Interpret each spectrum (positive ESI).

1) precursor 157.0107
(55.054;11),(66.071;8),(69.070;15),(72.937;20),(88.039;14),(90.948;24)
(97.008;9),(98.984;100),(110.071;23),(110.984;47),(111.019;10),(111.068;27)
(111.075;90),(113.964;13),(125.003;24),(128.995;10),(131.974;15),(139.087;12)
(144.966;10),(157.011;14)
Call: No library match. No formula scored well. Small ions: 111.019 C4H3N2O2+. Retention time: 0.8 min. Collision energy 40.

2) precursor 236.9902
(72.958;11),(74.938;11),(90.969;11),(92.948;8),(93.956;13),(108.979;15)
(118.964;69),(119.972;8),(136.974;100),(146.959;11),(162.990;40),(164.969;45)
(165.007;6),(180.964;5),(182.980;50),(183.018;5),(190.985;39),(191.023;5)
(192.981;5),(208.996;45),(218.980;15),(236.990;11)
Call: Likely inorganic or metal-containing ion. Retention time: 1.0 min. Collision energy 40.

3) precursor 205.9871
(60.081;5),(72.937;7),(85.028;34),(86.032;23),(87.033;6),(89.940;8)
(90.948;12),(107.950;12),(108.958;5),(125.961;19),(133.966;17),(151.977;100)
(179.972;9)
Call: Likely inorganic or metal-containing ion. Retention time: 1.0 min. Collision energy 40.

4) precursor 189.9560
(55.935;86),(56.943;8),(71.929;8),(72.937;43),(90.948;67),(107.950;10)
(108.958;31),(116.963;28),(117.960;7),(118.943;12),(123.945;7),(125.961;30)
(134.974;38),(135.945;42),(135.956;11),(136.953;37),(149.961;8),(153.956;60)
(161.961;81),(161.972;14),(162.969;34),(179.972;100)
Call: Likely inorganic or metal-containing ion. Retention time: 1.0 min. Collision energy 40.

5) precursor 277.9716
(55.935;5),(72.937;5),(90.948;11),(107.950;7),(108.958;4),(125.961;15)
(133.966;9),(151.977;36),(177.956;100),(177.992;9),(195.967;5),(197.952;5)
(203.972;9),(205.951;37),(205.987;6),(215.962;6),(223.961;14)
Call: Likely inorganic or metal-containing ion. Retention time: 0.9 min. Collision energy 40.

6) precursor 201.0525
(56.965;12),(82.065;6),(84.044;25),(98.984;100) = H4O4P+,(110.060;6),(116.995;4) = H6O5P+ (loss of C5H8O)
(119.002;4),(127.016;29) = C2H8O4P+ (loss of C3H6O2),(128.071;4),(128.986;9),(130.050;8),(138.055;5)
(146.997;41),(156.066;6),(165.007;17),(184.061;7)
Call: Tentative composition C5H14O6P+. Retention time: 1.0 min. Collision energy 40.
Candidates for C5H13O6P [M+H]+, with the chance of each: 2,3-dihydroxypropyl ethyl hydrogen phosphate, CCOP(=O)(O)OCC(O)CO 0.40 | 1,3-dihydroxypropan-2-yl ethyl hydrogen phosphate, CCOP(=O)(O)OC(CO)CO 0.05 | 1,5-dihydroxypentan-3-yl dihydrogen phosphate, O=P(O)(O)OC(CCO)CCO 0.04 | something else 0.51

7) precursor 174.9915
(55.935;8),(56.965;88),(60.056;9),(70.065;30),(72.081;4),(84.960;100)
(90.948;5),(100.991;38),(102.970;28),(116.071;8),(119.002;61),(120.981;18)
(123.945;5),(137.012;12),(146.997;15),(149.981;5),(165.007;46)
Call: Likely calcium adduct ion: CaC4H7O5+. Retention time: 1.0 min. Collision energy 40.

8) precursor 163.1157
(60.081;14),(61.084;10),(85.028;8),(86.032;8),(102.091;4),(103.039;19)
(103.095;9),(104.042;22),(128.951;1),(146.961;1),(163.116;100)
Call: The ion is C7H16NO3+. What was isolated is the M+1 isotope of that ion. Retention time: 0.8 min. Collision energy 40.

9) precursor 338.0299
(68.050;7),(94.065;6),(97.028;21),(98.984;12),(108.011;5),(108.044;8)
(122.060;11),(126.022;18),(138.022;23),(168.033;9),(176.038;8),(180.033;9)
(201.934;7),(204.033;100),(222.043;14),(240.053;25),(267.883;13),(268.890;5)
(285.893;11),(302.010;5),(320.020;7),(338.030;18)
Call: Likely formula C7H16NO10PS ([M+H]+, ion C7H17NO10PS+). Some main peaks are unassigned, so the spectrum may be mixed. Retention time: 0.8 min. Collision energy 40.

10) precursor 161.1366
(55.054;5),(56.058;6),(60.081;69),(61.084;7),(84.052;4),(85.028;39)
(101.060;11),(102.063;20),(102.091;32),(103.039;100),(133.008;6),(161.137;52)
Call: The ion is C8H18NO2+. What was isolated is the M+1 isotope of that ion. Retention time: 0.8 min. Collision energy 40.

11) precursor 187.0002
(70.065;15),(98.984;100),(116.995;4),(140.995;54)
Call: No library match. No formula scored well. Neutral losses: CH2O2 to 140.995. Retention time: 0.8 min. Collision energy 40.

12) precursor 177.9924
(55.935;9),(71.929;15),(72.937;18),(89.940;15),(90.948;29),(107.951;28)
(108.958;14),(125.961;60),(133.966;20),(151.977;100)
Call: Likely inorganic or metal-containing ion. Retention time: 1.0 min. Collision energy 40.

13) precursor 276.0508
(84.044;13) = C4H6NO+,(84.081;6) = C5H10N+,(128.070;15) = C6H10NO2+,(130.050;13) = C5H8NO3+,(131.053;6),(132.077;7)
(148.004;16),(149.981;7),(166.086;29),(167.090;22),(175.961;22),(188.925;15)
(194.081;11),(200.085;12),(203.956;6),(212.092;17),(212.948;9),(213.095;15)
(230.102;10),(230.959;6),(258.041;100) = C8H13NNaO5S+ (loss of H2O),(276.051;79) = C8H15NNaO6S+ precursor
Call: Likely formula C8H15NO6S ([M+Na]+, ion C8H15NNaO6S+). This ion alone may not settle the call. Retention time: 0.8 min. Collision energy 40.

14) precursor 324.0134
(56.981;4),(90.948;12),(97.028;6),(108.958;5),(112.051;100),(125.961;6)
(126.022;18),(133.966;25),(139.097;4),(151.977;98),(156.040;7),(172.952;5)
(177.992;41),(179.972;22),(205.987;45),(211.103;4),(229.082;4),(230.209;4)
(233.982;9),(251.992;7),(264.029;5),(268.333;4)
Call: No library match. Formula candidates: C8H12N3O7P2+ (score 0.51, explains 76%); C8H10N3O9S+ (score 0.21, explains 79%). The first would be C8H11N3O7P2 as [M+H]+. If C8H12N3O7P2+: peaks explained: 251.992 C5H8N3O5P2+, 233.982 C5H6N3O4P2+, 205.987 C4H6N3O3P2+, 156.040 C5H6N3O3+, 112.051 C4H6N3O+, 97.028 C5H5O2+. Retention time: 0.9 min. Collision energy 40.

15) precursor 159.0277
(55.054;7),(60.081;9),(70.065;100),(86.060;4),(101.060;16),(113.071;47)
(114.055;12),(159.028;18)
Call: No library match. No formula scored well. Small ions: 55.054 C4H7+. Retention time: 0.8 min. Collision energy 40.

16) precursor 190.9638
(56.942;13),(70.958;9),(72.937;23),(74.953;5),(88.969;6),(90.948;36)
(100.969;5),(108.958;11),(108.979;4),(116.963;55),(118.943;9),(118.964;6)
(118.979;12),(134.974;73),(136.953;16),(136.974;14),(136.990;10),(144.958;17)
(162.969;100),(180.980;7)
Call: Likely inorganic or metal-containing ion. Retention time: 1.0 min. Collision energy 40.

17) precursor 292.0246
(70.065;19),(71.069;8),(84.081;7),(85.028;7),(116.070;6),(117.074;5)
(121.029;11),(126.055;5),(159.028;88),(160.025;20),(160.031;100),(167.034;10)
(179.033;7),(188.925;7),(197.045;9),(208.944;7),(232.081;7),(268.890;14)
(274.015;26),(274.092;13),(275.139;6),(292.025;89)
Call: The ion is C8H15KNO6S+. This ion alone may not settle the call. Retention time: 0.7 min. Collision energy 40.

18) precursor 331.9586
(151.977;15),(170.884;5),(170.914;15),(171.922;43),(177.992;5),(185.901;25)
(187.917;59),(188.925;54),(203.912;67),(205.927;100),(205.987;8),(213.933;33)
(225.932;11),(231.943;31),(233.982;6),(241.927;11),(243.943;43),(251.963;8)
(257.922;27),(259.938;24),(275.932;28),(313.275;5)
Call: Likely inorganic or metal-containing ion. Retention time: 0.9 min. Collision energy 40.

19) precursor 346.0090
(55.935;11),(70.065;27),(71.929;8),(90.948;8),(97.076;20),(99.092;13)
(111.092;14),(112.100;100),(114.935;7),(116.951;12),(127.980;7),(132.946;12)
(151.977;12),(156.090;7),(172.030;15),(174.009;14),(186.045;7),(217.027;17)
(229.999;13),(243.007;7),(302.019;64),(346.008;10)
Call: Likely iron adduct ion: FeC10H14N2O8+. Retention time: 0.9 min. Collision energy 40.

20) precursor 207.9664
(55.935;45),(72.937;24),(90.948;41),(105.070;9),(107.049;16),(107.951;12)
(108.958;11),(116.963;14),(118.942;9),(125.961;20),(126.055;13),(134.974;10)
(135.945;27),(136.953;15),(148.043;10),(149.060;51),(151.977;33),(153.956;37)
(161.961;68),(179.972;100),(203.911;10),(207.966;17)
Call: Likely inorganic or metal-containing ion. Retention time: 0.9 min. Collision energy 40.

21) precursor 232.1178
(72.081;5) = C4H10N+,(83.049;6) = C5H7O+,(86.060;28) = C4H8NO+,(87.044;32) = C4H7O2+,(88.952;5),(97.029;14) = C5H5O2+
(110.060;7) = C6H8NO+,(111.044;7) = C6H7O2+,(128.071;23) = C6H10NO2+,(131.971;9),(140.071;14) = C7H10NO2+ (loss of C3H8O3),(146.081;6) = C6H12NO3+ (loss of C4H6O2)
(149.982;34),(150.091;7) = C9H12NO+ (loss of CH6O4),(154.086;7) = C8H12NO2+ (loss of C2H6O3),(168.102;62) = C9H14NO2+ (loss of CH2O2 + H2O),(175.997;9),(177.976;8)
(186.113;11) = C9H16NO3+ (loss of CH2O2),(196.097;38) = C10H14NO3+ (loss of 2 H2O),(214.108;8) = C10H16NO4+ (loss of H2O),(232.118;100) = C10H18NO5+ precursor
Call: Likely formula C10H17NO5 ([M+H]+, ion C10H18NO5+). Retention time: 1.0 min. Collision energy 40.

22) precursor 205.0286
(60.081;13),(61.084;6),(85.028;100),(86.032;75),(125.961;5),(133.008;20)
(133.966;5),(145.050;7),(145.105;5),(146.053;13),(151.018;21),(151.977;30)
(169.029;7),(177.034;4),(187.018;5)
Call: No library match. No formula scored well. Small ions: 85.028 C4H5O2+. Commonly read as 85.028 (the acylcarnitine marker), though other structures fit. The spectrum may be mixed. Retention time: 1.0 min. Collision energy 40.

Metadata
Source: Homo sapiens
Acquired on: Thermo Q Exactive HF-X Orbitrap
Treatment: beta-glucan
Method: reversed phase C18, positive mode
Material: monocytes (cultured cells)
Sample metadata: sample source: Cultured cells; chromatography: Reversed phase; ACQUITY UPLC BEH C18 (100 x 2.1mm,1.7um)
Project: Lactate activates trained immunity by fueling the tricarboxylic acid cycle and regulating histone lactylation
Accession: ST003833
